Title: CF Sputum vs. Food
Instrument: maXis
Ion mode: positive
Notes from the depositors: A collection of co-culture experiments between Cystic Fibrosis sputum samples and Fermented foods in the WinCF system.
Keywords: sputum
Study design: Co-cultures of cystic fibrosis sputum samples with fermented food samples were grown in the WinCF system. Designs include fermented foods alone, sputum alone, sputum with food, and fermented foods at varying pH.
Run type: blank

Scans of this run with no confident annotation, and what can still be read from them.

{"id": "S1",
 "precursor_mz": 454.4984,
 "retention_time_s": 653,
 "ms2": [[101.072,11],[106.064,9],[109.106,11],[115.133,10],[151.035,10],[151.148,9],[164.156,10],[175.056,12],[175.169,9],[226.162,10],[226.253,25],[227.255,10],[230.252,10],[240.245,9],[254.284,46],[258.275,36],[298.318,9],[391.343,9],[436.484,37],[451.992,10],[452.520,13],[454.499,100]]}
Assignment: Best ion formula, uncertain: C30H64NO+.

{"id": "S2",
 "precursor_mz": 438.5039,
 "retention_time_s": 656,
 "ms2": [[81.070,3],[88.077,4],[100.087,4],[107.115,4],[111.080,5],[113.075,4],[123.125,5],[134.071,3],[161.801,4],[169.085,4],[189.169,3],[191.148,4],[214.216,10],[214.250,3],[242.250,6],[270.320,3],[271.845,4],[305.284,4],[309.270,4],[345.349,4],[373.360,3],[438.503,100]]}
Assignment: Best ion formula, uncertain: C30H64N+. A better scan would help confirm this.

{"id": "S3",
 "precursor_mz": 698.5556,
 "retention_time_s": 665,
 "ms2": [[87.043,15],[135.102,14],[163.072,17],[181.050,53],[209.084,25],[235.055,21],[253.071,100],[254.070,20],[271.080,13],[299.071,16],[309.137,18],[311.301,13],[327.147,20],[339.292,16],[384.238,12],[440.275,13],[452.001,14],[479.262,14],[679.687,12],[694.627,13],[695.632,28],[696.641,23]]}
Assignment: Best ion formula, uncertain: C40H76NO8+. A better scan would help confirm this.

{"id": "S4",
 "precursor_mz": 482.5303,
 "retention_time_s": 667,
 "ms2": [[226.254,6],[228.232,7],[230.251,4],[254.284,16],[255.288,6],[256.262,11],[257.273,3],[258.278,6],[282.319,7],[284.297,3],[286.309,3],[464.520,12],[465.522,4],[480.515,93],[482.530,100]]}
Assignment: Ion C32H68NO+, likely [M+H]+ of C32H67NO; structure open.

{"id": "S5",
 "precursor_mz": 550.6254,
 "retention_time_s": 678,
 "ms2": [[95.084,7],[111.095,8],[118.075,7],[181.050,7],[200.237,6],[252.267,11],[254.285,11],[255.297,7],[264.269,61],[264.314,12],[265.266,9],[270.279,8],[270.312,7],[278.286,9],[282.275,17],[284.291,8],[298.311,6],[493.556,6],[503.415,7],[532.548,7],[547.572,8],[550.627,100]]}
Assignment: Best ion formula, uncertain: C38H80N+. A better scan would help confirm this.

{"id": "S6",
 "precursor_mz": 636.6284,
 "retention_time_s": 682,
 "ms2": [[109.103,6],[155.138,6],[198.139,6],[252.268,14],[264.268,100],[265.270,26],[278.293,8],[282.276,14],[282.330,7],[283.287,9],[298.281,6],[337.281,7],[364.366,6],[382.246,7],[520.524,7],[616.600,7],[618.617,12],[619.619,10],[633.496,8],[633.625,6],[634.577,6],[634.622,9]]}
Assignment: Probably Cer 41:1;O2, C41H81NO3, as [M+H]+. Confidence 0.74.
Fragment ions: m/z 252.268 C17H34N+ | m/z 618.617 C41H80NO2+ loss of H2O

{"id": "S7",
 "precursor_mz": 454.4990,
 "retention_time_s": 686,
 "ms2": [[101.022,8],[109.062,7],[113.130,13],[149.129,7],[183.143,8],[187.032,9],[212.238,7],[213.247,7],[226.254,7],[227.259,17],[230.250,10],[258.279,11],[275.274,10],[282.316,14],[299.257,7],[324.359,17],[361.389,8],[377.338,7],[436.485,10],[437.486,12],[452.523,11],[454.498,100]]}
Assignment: Ion formula C30H64NO+; adduct and structure open. A better scan would help confirm this.

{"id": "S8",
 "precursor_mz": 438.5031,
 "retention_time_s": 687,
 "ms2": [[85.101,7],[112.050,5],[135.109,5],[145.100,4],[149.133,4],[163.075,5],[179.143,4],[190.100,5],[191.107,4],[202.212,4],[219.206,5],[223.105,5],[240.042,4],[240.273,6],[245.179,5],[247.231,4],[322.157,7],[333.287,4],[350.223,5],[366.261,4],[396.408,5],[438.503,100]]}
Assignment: Best ion formula, uncertain: C30H64N+.

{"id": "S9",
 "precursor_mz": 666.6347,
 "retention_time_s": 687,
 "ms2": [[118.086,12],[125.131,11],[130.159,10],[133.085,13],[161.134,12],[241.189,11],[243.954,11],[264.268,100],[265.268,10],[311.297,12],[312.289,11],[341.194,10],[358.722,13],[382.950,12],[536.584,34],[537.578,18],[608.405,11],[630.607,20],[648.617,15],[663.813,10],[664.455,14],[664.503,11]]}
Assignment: By mass alone: 130.159 C8H20N+, 118.086 C5H12NO2+.

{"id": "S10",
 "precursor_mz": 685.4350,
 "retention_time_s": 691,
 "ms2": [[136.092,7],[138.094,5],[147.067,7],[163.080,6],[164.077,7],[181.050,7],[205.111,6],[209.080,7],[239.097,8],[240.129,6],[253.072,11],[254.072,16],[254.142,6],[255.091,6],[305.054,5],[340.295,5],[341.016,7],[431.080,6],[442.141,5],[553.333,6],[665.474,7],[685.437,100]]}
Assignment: Ion formula C42H63NaO4P+; adduct and structure open. Another ion of the same compound would help confirm this.

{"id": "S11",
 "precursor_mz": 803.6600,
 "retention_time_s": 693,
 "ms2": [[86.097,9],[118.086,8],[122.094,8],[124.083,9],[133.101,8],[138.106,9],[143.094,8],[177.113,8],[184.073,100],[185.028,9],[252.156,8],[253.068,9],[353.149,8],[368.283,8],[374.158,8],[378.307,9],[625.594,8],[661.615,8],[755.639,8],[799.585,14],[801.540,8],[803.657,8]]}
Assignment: Tentatively the lipid SM 40:1;O3 (C45H91N2O7P, [M+H]+). A better scan would help confirm this. Confidence 0.56.
Fragment ions: m/z 86.097 C5H12N+ | m/z 118.086 C5H12NO2+ | m/z 133.101 C10H13+ | m/z 625.594 C43H77O2+ | m/z 803.657 C45H92N2O7P+ precursor

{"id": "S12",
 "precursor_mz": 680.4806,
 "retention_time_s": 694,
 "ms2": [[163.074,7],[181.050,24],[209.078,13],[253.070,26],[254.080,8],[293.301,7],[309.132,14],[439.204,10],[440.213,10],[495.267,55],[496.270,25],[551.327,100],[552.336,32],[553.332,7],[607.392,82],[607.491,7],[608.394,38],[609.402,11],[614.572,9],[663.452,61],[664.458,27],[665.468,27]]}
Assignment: Best ion formula, uncertain: C42H67NO4P+. Class: Organic phosphoric acids and derivatives. Confidence 0.57.
Fragment ions: m/z 439.204 C26H32O4P+ | m/z 440.213 C26H33O4P+• | m/z 495.267 C30H40O4P+ | m/z 551.327 C34H48O4P+ | m/z 552.336 C34H49O4P+• | m/z 607.392 C38H56O4P+ loss of C4H11N | m/z 663.452 C42H64O4P+ loss of NH3
Structure candidates for C42H63O4P [M+NH4]+, most likely first: Tris(2,4-di-tert-butylphenyl)phosphate, CC(C)(C)c1ccc(OP(=O)(Oc2ccc(C(C)(C)C)cc2C(C)(C)C)Oc2ccc(C(C)(C)C)cc2C(C)(C)C)c(C(C)(C)C)c1 0.43 | something else 0.57

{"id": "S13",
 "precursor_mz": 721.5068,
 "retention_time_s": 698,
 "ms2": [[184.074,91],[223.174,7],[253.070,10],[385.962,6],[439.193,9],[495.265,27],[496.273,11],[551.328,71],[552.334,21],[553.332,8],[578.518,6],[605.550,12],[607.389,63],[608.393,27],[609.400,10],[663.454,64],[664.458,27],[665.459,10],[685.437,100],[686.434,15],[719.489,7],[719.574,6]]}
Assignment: Best ion formula, uncertain: C44H70N2O4P+. Another ion of the same compound would help confirm this.

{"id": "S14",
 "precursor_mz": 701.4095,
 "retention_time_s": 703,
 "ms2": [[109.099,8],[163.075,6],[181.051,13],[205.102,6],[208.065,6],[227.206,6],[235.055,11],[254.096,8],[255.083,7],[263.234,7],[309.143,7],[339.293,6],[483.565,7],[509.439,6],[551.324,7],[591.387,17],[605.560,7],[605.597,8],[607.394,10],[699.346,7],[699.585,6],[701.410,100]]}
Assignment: Best ion formula, uncertain: C42H63KO4P+. Another ion of the same compound would help confirm this.

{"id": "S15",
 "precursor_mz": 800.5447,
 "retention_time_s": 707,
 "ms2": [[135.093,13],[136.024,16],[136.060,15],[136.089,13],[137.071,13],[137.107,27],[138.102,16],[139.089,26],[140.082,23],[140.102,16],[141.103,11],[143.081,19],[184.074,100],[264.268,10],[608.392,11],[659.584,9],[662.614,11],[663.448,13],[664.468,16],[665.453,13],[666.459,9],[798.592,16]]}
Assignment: Best ion formula, uncertain: C43H79NO10P+. Confidence 0.59.
Fragment ions: m/z 136.024 C3H6NO5+ | m/z 136.060 C4H10NO4+ | m/z 608.392 C30H59NO9P+ | m/z 665.453 C38H66O7P+
